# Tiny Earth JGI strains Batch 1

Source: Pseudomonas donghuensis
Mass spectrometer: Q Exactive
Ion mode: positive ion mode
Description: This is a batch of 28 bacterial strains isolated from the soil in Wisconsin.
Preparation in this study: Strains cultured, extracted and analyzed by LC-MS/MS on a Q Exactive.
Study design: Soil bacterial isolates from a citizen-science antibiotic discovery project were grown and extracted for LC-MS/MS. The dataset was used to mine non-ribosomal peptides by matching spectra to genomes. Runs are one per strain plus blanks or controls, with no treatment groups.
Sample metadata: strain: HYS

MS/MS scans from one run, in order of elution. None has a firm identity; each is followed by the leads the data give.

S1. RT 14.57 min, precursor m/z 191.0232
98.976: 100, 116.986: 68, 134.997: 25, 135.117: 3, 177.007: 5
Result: Probably not a sample metabolite as such: calcium adduct ion, CaC5H11O5+.

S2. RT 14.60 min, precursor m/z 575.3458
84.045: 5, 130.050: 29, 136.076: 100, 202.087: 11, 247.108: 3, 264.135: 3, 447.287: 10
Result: Small ions: 136.076 C8H10NO+, 130.050 C5H8NO3+. Formula: undetermined. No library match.

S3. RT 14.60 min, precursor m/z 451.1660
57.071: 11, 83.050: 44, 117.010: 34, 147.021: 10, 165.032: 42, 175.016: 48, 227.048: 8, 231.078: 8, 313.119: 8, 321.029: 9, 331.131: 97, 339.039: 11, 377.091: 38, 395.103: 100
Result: Precursor loses C4H8 to 395.103. Tentative composition C19H33O8P2+.

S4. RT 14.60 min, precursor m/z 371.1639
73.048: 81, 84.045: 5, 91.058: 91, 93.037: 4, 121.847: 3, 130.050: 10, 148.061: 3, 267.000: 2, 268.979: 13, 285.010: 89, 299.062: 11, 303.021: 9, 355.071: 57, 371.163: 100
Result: Reads as siloxane background ion.

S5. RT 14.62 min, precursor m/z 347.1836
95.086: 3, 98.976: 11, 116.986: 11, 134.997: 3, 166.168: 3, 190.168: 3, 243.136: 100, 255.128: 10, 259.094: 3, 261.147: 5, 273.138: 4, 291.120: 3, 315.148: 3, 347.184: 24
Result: Likely formula C18H28O5 ([M+Na]+, ion C18H28NaO5+).

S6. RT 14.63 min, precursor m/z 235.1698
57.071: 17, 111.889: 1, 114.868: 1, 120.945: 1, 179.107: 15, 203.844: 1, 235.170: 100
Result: Precursor loses C4H8 to 179.107. [M+H]+ of C15H22O2; best candidate, uncertain: 3,5-Ditert-butyl-4-hydroxybenzaldehyde, CC(C)(C)c1cc(C=O)cc(C(C)(C)C)c1O.
Possible structures for C15H22O2 [M+H]+ (probability): 0.53 3,5-Ditert-butyl-4-hydroxybenzaldehyde, CC(C)(C)c1cc(C=O)cc(C(C)(C)C)c1O; 0.05 3,5-Di-tert-butylsalicylaldehyde, CC(C)(C)c1cc(C=O)c(O)c(C(C)(C)C)c1; 0.42 something else

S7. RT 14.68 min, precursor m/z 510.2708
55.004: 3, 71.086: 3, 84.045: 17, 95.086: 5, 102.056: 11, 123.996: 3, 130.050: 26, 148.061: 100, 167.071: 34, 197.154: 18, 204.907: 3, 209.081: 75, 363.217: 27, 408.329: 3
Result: Small ions: 167.071 C9H11O3+, 148.061 C5H10NO4+, 130.050 C5H8NO3+, 102.056 C4H8NO2+, 84.045 C4H6NO+. Ranked ion formulas (unconfirmed): C26H40NO9+ (score 0.88, explains 83%). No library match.

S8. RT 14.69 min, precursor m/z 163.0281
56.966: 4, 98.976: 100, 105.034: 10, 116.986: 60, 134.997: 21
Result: Reads as inorganic or metal-containing ion.

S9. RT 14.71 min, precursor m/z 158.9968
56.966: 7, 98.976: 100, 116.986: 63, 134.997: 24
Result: Reads as inorganic or metal-containing ion.

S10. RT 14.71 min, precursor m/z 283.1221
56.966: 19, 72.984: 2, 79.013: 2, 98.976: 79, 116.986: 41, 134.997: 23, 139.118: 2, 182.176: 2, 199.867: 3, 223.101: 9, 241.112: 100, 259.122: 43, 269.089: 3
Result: Probably not a sample metabolite as such: calcium adduct ion, CaC13H23O4+.

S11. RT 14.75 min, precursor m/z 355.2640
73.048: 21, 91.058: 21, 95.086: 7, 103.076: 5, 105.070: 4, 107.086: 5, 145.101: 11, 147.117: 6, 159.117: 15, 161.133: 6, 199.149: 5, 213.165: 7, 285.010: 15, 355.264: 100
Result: Tentative composition C24H35O2+.

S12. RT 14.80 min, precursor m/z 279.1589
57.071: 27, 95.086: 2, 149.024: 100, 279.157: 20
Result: [M+H]+ of C16H22O4; a weak lead is Dibutyl phthalate, CCCCOC(=O)c1ccccc1C(=O)OCCCC or something close to it. Likely class: Benzene and substituted derivatives.
Possible structures for C16H22O4 [M+H]+ (probability): 0.55 Dibutyl phthalate, CCCCOC(=O)c1ccccc1C(=O)OCCCC; 0.11 Diisobutyl phthalate, CC(C)COC(=O)c1ccccc1C(=O)OCC(C)C; 0.34 something else

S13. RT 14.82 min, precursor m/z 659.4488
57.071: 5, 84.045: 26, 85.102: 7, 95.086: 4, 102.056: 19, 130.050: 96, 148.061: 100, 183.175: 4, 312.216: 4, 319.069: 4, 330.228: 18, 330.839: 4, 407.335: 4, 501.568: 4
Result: [2M+H]+ of C17H31NO5; probably glutamate dodecanoic acid, CCCCCCCCCCCC(=O)NC(CCC(=O)O)C(=O)O or a near isomer. Likely class: Carboxylic acids and derivatives. Another ion of the same compound would help confirm this.

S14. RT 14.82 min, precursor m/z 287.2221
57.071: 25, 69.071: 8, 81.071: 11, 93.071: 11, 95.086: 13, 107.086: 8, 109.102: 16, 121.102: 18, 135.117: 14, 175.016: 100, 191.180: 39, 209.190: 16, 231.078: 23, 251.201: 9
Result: Tentative composition C16H31O4+.

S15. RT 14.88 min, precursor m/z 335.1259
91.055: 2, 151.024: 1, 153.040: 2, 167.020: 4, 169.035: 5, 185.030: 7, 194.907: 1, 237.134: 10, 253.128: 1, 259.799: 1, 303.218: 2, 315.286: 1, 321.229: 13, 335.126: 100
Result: Ion formula C19H20NaO4+; adduct and structure open. Another ion of the same compound would help confirm this.

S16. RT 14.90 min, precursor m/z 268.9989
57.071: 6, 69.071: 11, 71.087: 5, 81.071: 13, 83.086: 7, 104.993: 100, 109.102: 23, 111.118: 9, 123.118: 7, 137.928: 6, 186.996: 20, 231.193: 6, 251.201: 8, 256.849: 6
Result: Probably not a sample metabolite as such: salt cluster ion, C6H9O6Na4+.

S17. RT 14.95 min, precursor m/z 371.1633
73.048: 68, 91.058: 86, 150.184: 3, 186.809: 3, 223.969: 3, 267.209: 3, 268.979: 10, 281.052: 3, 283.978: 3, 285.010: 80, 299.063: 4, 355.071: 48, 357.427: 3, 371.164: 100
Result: Reads as siloxane background ion.

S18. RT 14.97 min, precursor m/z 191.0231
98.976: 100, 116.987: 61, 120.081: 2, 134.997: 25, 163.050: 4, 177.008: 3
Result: Probably not a sample metabolite as such: calcium adduct ion, CaC5H11O5+.

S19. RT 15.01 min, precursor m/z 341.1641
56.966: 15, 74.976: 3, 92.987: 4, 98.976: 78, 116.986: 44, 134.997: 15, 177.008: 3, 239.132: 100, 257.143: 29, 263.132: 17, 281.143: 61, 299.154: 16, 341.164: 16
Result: Probably not a sample metabolite as such: calcium adduct ion, CaC16H29O5+.

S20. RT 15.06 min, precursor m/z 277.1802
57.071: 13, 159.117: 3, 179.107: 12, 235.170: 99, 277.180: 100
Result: Precursor loses C2H2O to 235.170. [M+H]+ of C17H24O3; a weak lead is (2,6-ditert-butyl-4-formylphenyl) acetate, CC(=O)Oc1c(C(C)(C)C)cc(C=O)cc1C(C)(C)C or something close to it.
Possible structures for C17H24O3 [M+H]+ (probability): 0.35 (2,6-ditert-butyl-4-formylphenyl) acetate, CC(=O)Oc1c(C(C)(C)C)cc(C=O)cc1C(C)(C)C; 0.05 (2,4-ditert-butyl-6-formylphenyl) acetate, CC(=O)Oc1c(C=O)cc(C(C)(C)C)cc1C(C)(C)C; 0.03 (3,6-ditert-butyl-2-formylphenyl) acetate, CC(=O)Oc1c(C(C)(C)C)ccc(C(C)(C)C)c1C=O; 0.03 CC(=O)OC=C1C=C(C(C)(C)C)C(=O)C(C(C)(C)C)=C1; 0.54 something else

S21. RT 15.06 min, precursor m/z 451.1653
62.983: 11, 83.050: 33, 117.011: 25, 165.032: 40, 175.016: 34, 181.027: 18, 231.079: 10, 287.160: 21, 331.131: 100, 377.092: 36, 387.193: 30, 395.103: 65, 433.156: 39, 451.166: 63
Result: Precursor loses H2O to 433.156, C4H8 to 395.103. Small ions: 83.050 C5H7O+. Ranked ion formulas (unconfirmed): C19H33O8P2+ (score 0.80, explains 77%); C24H29NaO5P+ (score 0.15, explains 77%). If right, neutral C19H32O8P2, [M+H]+. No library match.

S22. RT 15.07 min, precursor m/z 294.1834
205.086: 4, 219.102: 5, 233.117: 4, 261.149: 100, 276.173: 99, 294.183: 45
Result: Precursor loses H2O to 276.173. Ranked ion formulas (unconfirmed): C18H25NNaO+ (score 0.09, explains 86%). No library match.

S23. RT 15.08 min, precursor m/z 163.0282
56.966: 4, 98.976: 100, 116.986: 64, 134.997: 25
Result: Reads as inorganic or metal-containing ion.

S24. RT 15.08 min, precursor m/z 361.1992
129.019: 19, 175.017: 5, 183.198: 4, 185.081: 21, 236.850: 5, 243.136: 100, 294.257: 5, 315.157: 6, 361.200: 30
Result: Tentative composition C19H30NaO5+. Another ion of the same compound would help confirm this.

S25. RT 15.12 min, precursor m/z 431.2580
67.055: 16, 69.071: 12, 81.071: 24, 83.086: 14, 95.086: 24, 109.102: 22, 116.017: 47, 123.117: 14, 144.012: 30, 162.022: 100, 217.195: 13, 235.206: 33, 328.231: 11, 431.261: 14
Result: Likely formula C21H38N2O5S ([M+H]+, ion C21H39N2O5S+). Likely class: Carboxylic acids and derivatives.

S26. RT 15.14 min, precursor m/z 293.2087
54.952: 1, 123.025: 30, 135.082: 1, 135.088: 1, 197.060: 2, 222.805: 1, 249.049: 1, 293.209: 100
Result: Tentative composition C16H30NaO3+. Another ion of the same compound would help confirm this.

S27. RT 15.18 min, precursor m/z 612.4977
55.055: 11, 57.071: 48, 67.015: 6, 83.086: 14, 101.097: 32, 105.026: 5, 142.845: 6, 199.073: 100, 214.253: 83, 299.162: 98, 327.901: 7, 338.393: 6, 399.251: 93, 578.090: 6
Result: Small ions: 101.097 C6H13O+. Ranked ion formulas (unconfirmed): C32H71NO7P+ (score 0.17, explains 57%). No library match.

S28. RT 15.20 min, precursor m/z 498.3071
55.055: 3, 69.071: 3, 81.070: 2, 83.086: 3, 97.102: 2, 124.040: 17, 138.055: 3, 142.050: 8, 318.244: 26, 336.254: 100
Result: Precursor loses C6H10O5 to 336.254, C6H12O6 to 318.244. Likely formula C26H43NO8 ([M+H]+, ion C26H44NO8+).

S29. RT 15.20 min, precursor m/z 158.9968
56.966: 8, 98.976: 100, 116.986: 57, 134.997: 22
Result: Reads as inorganic or metal-containing ion.
